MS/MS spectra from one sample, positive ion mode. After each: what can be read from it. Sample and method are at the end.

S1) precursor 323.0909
strong: 291.0669 [C18H11O4+]	235.0741 [C16H11O2+]	263.0680	220.0490. medium: 192.0543	163.0580	308.0672 [C18H12O5+•]	265.0495 [C16H9O4+]	237.0553 [C15H9O3+]	248.0520	167.9745. weak: 323.0942 [C19H15O5+ precursor]	294.1460	205.0649 [C15H9O+]	164.0606	280.0713	151.0477	231.0475	133.1013	153.0734	248.0382	247.0290.
Call: Ion C19H15O5+, likely [M+H]+ of C19H14O5; structure open. RT 984 s.

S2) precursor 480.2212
strong: 291.1234 [C16H19O5+]. medium: 249.1147 [C17H15NO+•]	231.1014 [C14H15O3+]. weak: 159.0825	187.0773	216.0771	170.0711.
Call: Ion C24H34NO9+, likely [M+NH4]+ of C24H30O9; structure open. RT 984 s.
Candidates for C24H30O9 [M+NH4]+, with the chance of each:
COc1cc(C2c3c(cc(OC)c(O)c3OC)CC(COC(C)=O)C2CO)cc(OC)c1O (in silico) (12%)
COc1cc(C2c3c(cc(OC)c(O)c3OC)CC(CO)C2COC(C)=O)cc(OC)c1O (in silico) (4%)
none of these (84%)

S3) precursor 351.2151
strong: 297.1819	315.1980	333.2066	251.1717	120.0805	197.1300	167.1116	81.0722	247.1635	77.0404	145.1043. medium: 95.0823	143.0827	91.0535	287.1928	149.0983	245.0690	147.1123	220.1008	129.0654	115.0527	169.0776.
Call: Mass differences fit H2O to 333.2066. Low-mass fragments fit 147.1123 C6H15N2O2+, 129.0654 C5H9N2O2+, 120.0805 C8H10N+. Often a marker: 120.0805 (phenylalanine immonium); isomers are possible. RT 987 s.

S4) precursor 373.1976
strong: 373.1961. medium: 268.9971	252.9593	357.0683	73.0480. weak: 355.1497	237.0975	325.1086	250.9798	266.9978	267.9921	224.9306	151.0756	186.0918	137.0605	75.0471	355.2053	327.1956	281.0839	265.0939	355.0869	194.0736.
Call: The ion is C20H30NaO5+. Another ion of the same compound would help confirm this. RT 987 s.

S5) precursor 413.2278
strong: 279.2321 [C18H31O2+]	261.2185 [C16H30NaO+]. medium: 243.2079	297.2279	95.0867 [C7H11+]	297.2547	81.0712	135.1172 [C10H15+]	67.0552 [C5H7+]	301.1436 [C18H21O4+]	123.1158 [C9H15+]	159.1255	109.1050	55.0587	161.1362. weak: 98.9821	175.1483 [C13H19+]	121.1074	209.1503 [C11H22NaO2+]	250.0964	69.0754	200.0844.
Call: Ion formula probably C23H34NaO5+. RT 987 s.

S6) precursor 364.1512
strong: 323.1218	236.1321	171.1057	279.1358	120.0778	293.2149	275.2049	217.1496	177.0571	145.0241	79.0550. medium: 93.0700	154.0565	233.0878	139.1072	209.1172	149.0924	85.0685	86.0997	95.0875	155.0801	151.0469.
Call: Ion formula probably C20H23NNaO4+. RT 989 s.

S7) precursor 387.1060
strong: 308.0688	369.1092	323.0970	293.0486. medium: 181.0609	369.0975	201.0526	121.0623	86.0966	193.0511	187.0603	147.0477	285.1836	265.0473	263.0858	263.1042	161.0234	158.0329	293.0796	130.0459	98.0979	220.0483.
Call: Mass differences fit H2O to 369.0975. Low-mass fragments fit 86.0966 C5H12N+. Often a marker: 86.0966 (leucine or isoleucine immonium); isomers are possible. RT 989 s.

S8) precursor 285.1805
strong: 144.1016 [C7H14NO2+]. medium: 98.0972 [C6H12N+]	155.1167	183.1133 [C9H15N2O2+]	69.0711 [C5H9+]	239.1750 [C13H23N2O2+]	86.0977	127.1230 [C7H15N2+]. weak: 70.0670	183.1840	267.1698 [C14H23N2O3+]	211.1779	76.0405 [C2H6NO2+]	257.1976	56.0530.
Call: Ion C14H25N2O4+, likely [M+H]+ of C14H24N2O4; structure open. Likely class: Carboxylic acids and derivatives. RT 990 s.

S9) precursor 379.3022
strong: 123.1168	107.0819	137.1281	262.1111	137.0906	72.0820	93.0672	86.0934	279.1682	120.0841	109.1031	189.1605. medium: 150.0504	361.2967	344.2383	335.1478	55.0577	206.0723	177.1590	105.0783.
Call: Low-mass fragments fit 123.1168 C9H15+, 72.0820 C4H10N+. RT 990 s.

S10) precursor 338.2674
strong: 320.2569 [C20H34NO2+]. medium: 302.2473 [C20H32NO+]	177.1160 [C11H15NO+•]	338.2694 [C20H36NO3+ precursor]	162.0948. weak: 176.1058	190.1238	195.1329	218.1517	150.0858	148.1086	266.0760.
Call: Ion C20H36NO3+, likely [M+H]+ of C20H35NO3; structure open. A better scan would help confirm this. RT 991 s.

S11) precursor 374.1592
strong: 233.0794 [C13H13O4+]	189.0913 [C12H13O2+]	175.0758 [C11H11O2+]	174.0674 [C11H10O2+•]. medium: 129.0705 [C10H9+]	157.0652 [C11H9O+]	128.0637	160.0513 [C10H8O2+•]	187.0726	127.0512. weak: 131.0525	137.0593 [C8H9O2+]	270.0034	144.0535	356.1810	215.0676	158.0681	159.0448 [C10H7O2+]	374.1638 [C20H24NO6+ precursor]	152.1088	205.0840	146.0694.
Call: Tentatively Conidendrin, COc1cc(C2c3cc(O)c(OC)cc3CC3C(=O)OCC32)ccc1O or a related isomer (C20H20O6, [M+NH4]+). Likely class: Lignan lactones. RT 991 s.
Candidates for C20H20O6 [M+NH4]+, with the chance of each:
Conidendrin, COc1cc(C2c3cc(O)c(OC)cc3CC3C(=O)OCC32)ccc1O (35%)
COc1cc(C2c3cc(O)c(OC)cc3CC3COC(=O)C32)ccc1O (in silico) (5%)
none of these (60%)

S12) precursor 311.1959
strong: 152.1060 [C9H14NO+]	170.1154. medium: 198.1155 [C13H14N2+•]	84.0483	86.0961 [C5H12N+]	69.0709 [C5H9+]	96.0479	81.0744	124.1145	67.0585	95.0821	154.1282	131.0902	161.0907	91.0544 [C7H7+]	142.0505 [C6H8NO3+]. weak: 135.1198	123.0870	98.0596 [C5H8NO+]	154.1159	53.0450	134.0908.
Call: Ion C16H27N2O4+, likely [M+H]+ of C16H26N2O4; structure open. RT 993 s.

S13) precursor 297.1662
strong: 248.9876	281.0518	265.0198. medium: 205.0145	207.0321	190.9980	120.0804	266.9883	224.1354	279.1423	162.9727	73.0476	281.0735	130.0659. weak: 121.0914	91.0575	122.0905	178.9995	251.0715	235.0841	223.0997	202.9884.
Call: Likely siloxane background ion. RT 995 s.

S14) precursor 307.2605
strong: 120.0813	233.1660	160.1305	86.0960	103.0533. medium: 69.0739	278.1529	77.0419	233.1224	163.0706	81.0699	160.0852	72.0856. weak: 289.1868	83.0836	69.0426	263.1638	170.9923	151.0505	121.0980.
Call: Low-mass fragments fit 86.0960 C5H12N+, 81.0699 C6H9+. Often a marker: 86.0960 (leucine or isoleucine immonium); isomers are possible. RT 995 s.

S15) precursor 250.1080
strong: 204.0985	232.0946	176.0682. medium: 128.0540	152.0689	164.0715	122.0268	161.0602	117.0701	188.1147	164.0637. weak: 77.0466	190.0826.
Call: Ion formula probably C13H16NO4+. A better scan would help confirm this. RT 997 s.

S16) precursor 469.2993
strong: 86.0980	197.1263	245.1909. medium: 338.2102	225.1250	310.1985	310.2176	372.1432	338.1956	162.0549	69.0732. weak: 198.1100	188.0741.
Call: The ion is C23H41N4O6+. RT 997 s.

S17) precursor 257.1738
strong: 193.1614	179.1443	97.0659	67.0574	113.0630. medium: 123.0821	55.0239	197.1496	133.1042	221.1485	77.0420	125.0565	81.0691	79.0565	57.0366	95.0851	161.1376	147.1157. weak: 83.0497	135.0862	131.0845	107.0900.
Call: Ion C14H25O4+, likely [M+H]+ of C14H24O4; structure open. Some main peaks are unassigned, so the spectrum may be mixed. RT 998 s.

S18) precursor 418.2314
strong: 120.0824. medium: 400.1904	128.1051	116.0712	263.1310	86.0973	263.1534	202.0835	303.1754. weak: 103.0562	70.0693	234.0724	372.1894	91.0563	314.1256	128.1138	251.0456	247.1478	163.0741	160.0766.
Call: Low-mass fragments fit 116.0712 C5H10NO2+, 86.0973 C5H12N+. RT 999 s.

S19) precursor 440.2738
strong: 212.1254 [C6H18N3O5+]	86.0975 [C5H12N+]	184.1308	325.2079. medium: 229.1510	307.1974	422.2170	116.0684	194.1167 [C11H16NO2+]	297.2268	166.1248	343.1638	99.0418	343.1447. weak: 70.0675	116.0737	258.0593	229.1651	281.1654	229.1305	71.0514.
Call: Ion formula probably C22H38N3O6+. A better scan would help confirm this. RT 999 s.

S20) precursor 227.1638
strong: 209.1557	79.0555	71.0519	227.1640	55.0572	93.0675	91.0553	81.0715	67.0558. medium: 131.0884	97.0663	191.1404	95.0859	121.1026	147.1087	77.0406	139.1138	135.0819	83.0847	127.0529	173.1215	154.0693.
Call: The ion is C13H23O3+. Another ion of the same compound would help confirm this. Some main peaks are unassigned, so the spectrum may be mixed. RT 1001 s.

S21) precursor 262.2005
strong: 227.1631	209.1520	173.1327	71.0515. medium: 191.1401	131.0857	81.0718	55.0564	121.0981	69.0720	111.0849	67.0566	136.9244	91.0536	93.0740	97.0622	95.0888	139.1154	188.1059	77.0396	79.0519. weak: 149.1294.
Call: The ion is C13H28NO4+. RT 1001 s.

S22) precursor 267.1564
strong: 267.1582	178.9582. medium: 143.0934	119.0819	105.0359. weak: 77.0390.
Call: The ion is C13H24NaO4+. Another ion of the same compound would help confirm this. RT 1001 s.

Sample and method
Source given for the study: vinegar
MS platform: Agilent 5977B,  TripleTOF5600
Run details: material: commercial vinegar
Project: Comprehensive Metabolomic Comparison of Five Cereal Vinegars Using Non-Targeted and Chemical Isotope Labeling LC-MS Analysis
Keywords: GC-MS, LC-MS
